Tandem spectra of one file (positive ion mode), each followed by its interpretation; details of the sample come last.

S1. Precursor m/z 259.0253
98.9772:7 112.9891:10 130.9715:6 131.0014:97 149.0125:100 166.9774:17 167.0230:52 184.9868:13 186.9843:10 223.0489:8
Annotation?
Reads as metal adduct ion. RT 6.8 min.

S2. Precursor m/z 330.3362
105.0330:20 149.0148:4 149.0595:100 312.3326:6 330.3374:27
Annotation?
Composition C20H44NO2+; not identified further. RT 7.1 min.

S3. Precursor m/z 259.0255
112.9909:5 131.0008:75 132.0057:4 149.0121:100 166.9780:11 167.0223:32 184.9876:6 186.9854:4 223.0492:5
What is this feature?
Reads as metal adduct ion. RT 7.2 min.

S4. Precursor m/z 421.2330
112.9935:20 131.0016:77 146.9809:54[C2H5NaO4P+] 149.0123:100 167.0228:42 221.0523:22 321.1452:76[C12H27NaO6P+] 393.9729:19 419.1815:51 421.2322:96[C18H39NaO7P+ (precursor)]
What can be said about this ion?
Likely Tri(butoxyethyl)phosphate, CCCCOCCOP(=O)(OCCOCCCC)OCCOCCCC (C18H39O7P, [M+Na]+). Class: Organic phosphoric acids and derivatives. RT 7.3 min.
Structure candidates for C18H39O7P [M+Na]+, most likely first: Tri(butoxyethyl)phosphate, CCCCOCCOP(=O)(OCCOCCCC)OCCOCCCC: 88%; not listed: 12%

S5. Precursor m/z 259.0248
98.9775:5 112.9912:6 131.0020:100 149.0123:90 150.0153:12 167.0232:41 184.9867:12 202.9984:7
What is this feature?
Reads as metal adduct ion. RT 7.8 min.

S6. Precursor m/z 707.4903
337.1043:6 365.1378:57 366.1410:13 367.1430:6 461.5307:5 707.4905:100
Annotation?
Tentative composition C35H72NaO12+. Another ion of the same compound would help confirm this. RT 8.1 min.

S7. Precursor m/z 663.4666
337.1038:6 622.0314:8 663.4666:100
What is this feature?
Tentative composition C33H68NaO11+. Another ion of the same compound would help confirm this. RT 8.1 min.

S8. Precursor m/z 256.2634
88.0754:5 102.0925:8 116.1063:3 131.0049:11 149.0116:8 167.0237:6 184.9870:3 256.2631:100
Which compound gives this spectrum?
Composition C16H34NO+; not identified further. This scan alone may not settle the call. RT 8.3 min.

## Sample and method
Source given for the study: food metagenome
MS platform: maXis
This injection: material: beverage; extract: ethanol-water; method: C18 reverse phase, positive ESI, maXis Impact HD
Project: GFOP - Food - Plate1-26;28
Tags: Food, Global FoodOmics, GFOP, Beverage
